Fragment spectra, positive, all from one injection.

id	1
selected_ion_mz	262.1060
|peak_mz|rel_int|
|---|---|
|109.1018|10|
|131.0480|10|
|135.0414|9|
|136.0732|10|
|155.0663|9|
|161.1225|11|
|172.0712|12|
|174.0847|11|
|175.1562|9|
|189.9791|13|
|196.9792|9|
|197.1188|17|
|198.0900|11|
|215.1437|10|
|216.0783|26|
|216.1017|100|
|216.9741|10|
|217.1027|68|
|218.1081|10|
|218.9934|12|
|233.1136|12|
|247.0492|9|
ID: Best ion formula, uncertain: C14H16NO4+. A better scan would help confirm this. Retention 3.6 min.

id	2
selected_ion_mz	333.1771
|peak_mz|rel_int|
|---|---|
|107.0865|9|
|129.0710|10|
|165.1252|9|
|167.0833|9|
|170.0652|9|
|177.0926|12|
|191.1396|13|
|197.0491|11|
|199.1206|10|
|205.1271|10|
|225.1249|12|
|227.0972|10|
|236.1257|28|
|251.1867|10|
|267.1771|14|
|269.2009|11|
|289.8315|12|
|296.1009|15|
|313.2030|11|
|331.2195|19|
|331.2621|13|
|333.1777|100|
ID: Best ion formula, uncertain: C16H26N2NaO4+. A better scan would help confirm this. Retention 3.7 min.

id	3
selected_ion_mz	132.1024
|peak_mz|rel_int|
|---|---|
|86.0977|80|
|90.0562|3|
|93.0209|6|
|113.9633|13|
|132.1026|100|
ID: The ion is C6H14NO2+. A better scan would help confirm this. Retention 3.5 min.

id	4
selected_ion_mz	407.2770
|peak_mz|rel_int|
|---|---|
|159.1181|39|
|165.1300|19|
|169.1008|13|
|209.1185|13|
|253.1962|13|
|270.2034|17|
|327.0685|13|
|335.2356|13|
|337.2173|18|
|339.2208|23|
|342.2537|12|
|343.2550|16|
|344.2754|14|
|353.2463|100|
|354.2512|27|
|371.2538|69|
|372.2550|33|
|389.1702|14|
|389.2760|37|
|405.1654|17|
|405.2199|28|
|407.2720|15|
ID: Best ion formula, uncertain: C24H39O5+. Some main peaks are unassigned, so the spectrum may be mixed. Retention 3.8 min.

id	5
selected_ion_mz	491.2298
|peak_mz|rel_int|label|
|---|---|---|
|86.0993|43||
|116.0708|16|C5H10NO2+|
|120.0814|47|C8H10N+|
|136.0753|22|C8H10NO+|
|145.0590|16||
|175.1199|12|C6H15N4O2+|
|188.0333|12||
|212.1042|15|C9H14N3O3+|
|213.0840|12||
|213.1506|11|C15H19N+•|
|217.1340|13|C13H17N2O+|
|229.0989|12|C13H13N2O2+|
|229.1555|21|C11H21N2O3+|
|245.1295|19|C14H17N2O2+|
|264.1335|11|C13H18N3O3+|
|272.1732|15||
|376.1750|23|C18H24N4O5+•|
|413.7650|12||
|465.1433|15||
|489.2263|15||
|489.2733|17||
|491.2304|100|precursor|
ID: Best ion formula, uncertain: C24H35N4O5S+. A better scan would help confirm this. Retention 3.5 min.
Structure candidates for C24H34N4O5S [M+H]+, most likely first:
- CSCCC(N)C(=O)N1CCCC1C(=O)NC(Cc1ccccc1)C(=O)N1CCCC1C(=O)O (in silico): 0.08
- CSCCC(NC(=O)C1CCCN1)C(=O)NC(Cc1ccccc1)C(=O)N1CCCC1C(=O)O (in silico): 0.03
- none of these: 0.89

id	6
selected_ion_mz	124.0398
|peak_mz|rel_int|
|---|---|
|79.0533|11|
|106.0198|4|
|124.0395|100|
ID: Best ion formula, uncertain: C6H6NO2+. A better scan would help confirm this. Retention 3.4 min.

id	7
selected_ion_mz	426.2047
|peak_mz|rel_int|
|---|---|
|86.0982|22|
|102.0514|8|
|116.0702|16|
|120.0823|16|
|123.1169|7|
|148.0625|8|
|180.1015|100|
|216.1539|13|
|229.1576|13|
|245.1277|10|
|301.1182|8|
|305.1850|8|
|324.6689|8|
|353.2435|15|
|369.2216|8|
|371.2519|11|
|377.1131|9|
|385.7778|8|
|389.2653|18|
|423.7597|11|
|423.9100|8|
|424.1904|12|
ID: Fragments with one fitting formula: 123.1169 C9H15+, 116.0702 C5H10NO2+. No formula scored well. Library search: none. Retention 3.5 min.

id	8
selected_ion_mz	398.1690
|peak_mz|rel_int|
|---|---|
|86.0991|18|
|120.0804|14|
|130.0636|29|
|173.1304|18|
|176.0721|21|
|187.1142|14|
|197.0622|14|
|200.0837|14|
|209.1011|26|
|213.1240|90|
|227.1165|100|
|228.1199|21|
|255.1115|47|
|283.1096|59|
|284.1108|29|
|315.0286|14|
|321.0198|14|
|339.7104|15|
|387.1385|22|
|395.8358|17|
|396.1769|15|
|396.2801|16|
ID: Fragments with one fitting formula: 120.0804 C8H10N+. No formula scored well. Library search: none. Retention 3.6 min.

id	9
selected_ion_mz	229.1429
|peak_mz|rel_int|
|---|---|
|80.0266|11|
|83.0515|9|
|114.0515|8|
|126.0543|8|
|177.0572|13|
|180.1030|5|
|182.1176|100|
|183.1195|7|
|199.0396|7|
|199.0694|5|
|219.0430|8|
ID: Best ion formula, uncertain: C12H21O4+. A better scan would help confirm this. Some main peaks are unassigned, so the spectrum may be mixed. Retention 3.5 min.

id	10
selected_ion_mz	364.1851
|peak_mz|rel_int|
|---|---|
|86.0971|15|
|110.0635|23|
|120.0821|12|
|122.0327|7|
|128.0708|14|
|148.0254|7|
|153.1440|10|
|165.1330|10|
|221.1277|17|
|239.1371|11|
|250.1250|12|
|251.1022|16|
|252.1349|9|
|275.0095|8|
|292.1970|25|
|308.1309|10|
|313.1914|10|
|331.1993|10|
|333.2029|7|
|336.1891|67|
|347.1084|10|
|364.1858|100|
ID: Best ion formula, uncertain: C18H26N3O5+. A better scan would help confirm this. Retention 3.6 min.

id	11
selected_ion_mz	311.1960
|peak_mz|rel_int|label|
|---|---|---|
|84.0980|6||
|96.0403|8||
|147.0984|6||
|158.9948|6||
|168.1394|31|C10H18NO+|
|187.0713|6|C7H11N2O4+|
|189.1625|6||
|191.0869|7||
|196.1327|100|C11H18NO2+|
|197.1349|17||
|221.1587|6||
|238.1602|6||
|245.2210|9||
|249.0749|6||
|258.1194|6||
|264.2413|7||
|265.1251|7||
|266.1891|6||
|269.1160|8||
|270.0897|6||
|298.1239|7||
|309.0911|5||
ID: C16H27N2O4+; most likely C16H26N2O4 as [M+H]+. No structure assigned. Retention 3.6 min.

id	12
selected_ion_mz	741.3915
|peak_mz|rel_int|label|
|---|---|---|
|125.0705|7|C6H9N2O+|
|180.1002|18||
|187.1062|15||
|201.1226|10||
|256.1457|26|C15H18N3O+|
|257.1459|15||
|274.1342|14|C18H16N3+|
|284.1374|32||
|301.1650|8||
|371.1677|37|C14H23N6O6+|
|372.1756|6||
|424.2018|7||
|442.2060|6||
|464.2378|10||
|555.2918|24||
|556.2906|6||
|557.2695|26||
|558.2762|9||
|737.9023|7||
|738.3771|7||
|739.3802|7||
|741.3947|100|precursor|
ID: C36H53N8O9+; most likely C36H52N8O9 as [M+H]+. No structure assigned. Class: Polypeptides. A better scan would help confirm this. Retention 3.4 min.

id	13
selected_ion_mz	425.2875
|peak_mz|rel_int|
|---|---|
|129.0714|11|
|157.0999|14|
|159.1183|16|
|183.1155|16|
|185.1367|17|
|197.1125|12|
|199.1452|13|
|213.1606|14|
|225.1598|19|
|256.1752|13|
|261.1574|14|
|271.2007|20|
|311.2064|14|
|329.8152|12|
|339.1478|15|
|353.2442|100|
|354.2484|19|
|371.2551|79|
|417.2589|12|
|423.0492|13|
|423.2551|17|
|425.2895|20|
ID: The ion is C24H41O6+. Some main peaks are unassigned, so the spectrum may be mixed. Retention 3.8 min.

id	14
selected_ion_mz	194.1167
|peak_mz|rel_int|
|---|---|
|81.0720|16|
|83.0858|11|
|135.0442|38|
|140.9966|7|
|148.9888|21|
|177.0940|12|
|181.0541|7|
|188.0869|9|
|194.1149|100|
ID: Precursor loses C3H9N to 135.0442. Fragments with one fitting formula: 83.0858 C6H11+. No formula scored well. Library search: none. Retention 3.6 min.

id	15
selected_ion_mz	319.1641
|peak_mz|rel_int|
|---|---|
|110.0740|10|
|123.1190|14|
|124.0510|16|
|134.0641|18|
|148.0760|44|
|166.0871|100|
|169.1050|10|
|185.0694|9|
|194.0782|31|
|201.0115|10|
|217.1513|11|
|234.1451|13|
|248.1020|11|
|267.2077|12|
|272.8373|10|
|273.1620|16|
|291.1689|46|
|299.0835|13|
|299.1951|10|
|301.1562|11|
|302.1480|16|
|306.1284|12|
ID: Best ion formula, uncertain: C17H23N2O4+. Retention 3.7 min.

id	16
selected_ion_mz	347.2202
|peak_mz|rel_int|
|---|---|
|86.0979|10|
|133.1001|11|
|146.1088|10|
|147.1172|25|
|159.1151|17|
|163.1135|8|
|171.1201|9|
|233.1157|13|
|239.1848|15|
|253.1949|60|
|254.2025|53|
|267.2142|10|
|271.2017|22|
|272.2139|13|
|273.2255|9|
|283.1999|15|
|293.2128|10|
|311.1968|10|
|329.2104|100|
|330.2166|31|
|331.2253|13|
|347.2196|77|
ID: Precursor loses H2O to 329.2104. Formula candidates: C21H31O4+ 0.90; C19H32NaO4+ 0.09. If right, neutral C21H30O4, [M+H]+. If C21H31O4+: fragment formulas: 329.2104 C21H29O3+, 293.2128 C18H29O3+, 253.1949 C19H25+, 147.1172 C11H15+. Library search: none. Retention 3.8 min.

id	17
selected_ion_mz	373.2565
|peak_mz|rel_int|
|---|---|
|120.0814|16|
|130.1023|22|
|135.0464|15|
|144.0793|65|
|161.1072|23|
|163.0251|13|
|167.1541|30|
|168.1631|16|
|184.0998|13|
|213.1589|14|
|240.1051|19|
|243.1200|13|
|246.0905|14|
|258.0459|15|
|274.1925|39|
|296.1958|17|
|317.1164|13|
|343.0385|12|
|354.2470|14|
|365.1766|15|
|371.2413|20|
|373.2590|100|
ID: Best ion formula, uncertain: C21H33N4O2+. A better scan would help confirm this. Retention 3.8 min.

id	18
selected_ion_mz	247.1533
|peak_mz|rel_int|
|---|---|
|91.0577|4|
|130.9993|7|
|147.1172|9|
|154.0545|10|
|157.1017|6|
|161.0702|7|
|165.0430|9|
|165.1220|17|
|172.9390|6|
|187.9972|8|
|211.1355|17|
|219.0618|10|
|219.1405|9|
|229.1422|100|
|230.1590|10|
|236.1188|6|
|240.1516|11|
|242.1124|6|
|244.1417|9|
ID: Best ion formula, uncertain: C12H23O5+. A better scan would help confirm this. Retention 3.5 min.

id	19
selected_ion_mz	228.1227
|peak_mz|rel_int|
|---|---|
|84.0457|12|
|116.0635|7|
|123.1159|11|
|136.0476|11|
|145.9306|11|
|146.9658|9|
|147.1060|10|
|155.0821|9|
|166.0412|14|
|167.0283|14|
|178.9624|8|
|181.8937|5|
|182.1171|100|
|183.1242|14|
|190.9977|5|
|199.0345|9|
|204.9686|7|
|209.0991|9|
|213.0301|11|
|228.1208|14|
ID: Best ion formula, uncertain: C11H18NO4+. Retention 3.5 min.

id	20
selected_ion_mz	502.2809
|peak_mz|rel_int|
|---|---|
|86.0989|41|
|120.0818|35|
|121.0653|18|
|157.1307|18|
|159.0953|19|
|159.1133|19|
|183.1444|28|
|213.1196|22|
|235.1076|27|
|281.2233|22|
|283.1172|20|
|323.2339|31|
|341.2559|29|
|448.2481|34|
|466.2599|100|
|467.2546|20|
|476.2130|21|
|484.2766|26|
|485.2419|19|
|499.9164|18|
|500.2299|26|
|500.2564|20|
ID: Best ion formula, uncertain: C28H40NO7+. A better scan would help confirm this. Some main peaks are unassigned, so the spectrum may be mixed. Retention 3.6 min.

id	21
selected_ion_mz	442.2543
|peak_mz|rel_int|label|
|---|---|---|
|86.0972|71|C5H12N+|
|116.0702|29|C5H10NO2+|
|153.1020|14|C8H13N2O+|
|164.0770|22||
|183.1495|14|C10H19N2O+|
|184.1448|17|C9H18N3O+|
|200.1288|43|C10H18NO3+|
|201.1306|18||
|211.1456|47|C11H19N2O2+|
|212.1446|14|C15H18N+|
|215.1400|85|C10H19N2O3+|
|216.1441|15||
|228.1231|100|C11H18NO4+|
|306.9098|16||
|321.1807|26|C17H25N2O4+|
|324.2254|24||
|326.2083|14|C16H28N3O4+|
|327.1931|85|C16H27N2O5+|
|328.2042|21|C19H26N3O2+|
|363.1818|14|C20H27O6+|
|440.2545|29||
|440.2984|53||
ID: Best ion formula, uncertain: C21H36N3O7+. Retention 3.5 min.
Structure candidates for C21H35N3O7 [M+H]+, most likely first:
- COC(=O)CCC(=O)NC(CC(C)C)C(=O)NC(C(=O)N1CCCC1C(=O)O)C(C)C: 0.21
- none of these: 0.79

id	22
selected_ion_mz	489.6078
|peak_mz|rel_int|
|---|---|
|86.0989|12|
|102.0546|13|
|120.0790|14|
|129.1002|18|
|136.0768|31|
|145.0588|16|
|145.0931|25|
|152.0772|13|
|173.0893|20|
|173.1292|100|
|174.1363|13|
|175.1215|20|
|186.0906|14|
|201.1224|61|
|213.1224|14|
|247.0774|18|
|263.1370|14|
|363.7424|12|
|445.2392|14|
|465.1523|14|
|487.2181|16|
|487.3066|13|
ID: Fragments with one fitting formula: 136.0768 C8H10NO+, 102.0546 C4H8NO2+. No formula scored well. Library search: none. Retention 3.7 min.

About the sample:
Organism: Mus musculus
MS platform: maXis
Preparation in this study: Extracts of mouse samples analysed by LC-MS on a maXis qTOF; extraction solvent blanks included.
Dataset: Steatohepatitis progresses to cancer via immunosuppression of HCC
Keywords: HCC, NAFLD, NASH
Repository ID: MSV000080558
